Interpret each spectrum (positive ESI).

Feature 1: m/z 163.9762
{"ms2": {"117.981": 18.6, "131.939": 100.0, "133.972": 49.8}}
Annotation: Likely inorganic or metal-containing ion. This scan alone may not settle the call. Elutes at 20.0 min.

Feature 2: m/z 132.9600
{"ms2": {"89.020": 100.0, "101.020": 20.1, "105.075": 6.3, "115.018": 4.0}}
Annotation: Likely inorganic or metal-containing ion. This scan alone may not settle the call. Elutes at 19.1 min.

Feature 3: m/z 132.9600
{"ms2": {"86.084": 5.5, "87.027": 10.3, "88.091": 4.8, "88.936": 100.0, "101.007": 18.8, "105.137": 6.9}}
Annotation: Likely inorganic or metal-containing ion. This scan alone may not settle the call. Elutes at 19.9 min.

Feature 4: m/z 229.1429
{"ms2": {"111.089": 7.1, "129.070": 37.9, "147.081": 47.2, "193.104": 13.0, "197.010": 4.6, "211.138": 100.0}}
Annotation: Best ion formula, uncertain: C12H21O4+. This scan alone may not settle the call. Much of the strong signal is not assigned to this ion. Elutes at 19.7 min.

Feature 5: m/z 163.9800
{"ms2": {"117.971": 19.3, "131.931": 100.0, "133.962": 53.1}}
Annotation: Likely inorganic or metal-containing ion. This scan alone may not settle the call. Elutes at 19.2 min.

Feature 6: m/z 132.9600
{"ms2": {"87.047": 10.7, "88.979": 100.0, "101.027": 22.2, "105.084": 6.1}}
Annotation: Likely inorganic or metal-containing ion. This scan alone may not settle the call. Elutes at 19.5 min.

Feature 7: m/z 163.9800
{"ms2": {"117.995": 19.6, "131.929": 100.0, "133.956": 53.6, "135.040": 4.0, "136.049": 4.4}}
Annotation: Likely inorganic or metal-containing ion. This scan alone may not settle the call. Elutes at 20.0 min.

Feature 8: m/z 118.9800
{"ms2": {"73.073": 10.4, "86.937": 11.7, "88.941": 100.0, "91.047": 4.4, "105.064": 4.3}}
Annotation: Likely inorganic or metal-containing ion. This scan alone may not settle the call. Elutes at 19.8 min.

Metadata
Sample origin: Homo sapiens
Acquired on: LTQ Orbitrap Velos (Thermo Scientific)
Run details: material: maternal plasma
Title: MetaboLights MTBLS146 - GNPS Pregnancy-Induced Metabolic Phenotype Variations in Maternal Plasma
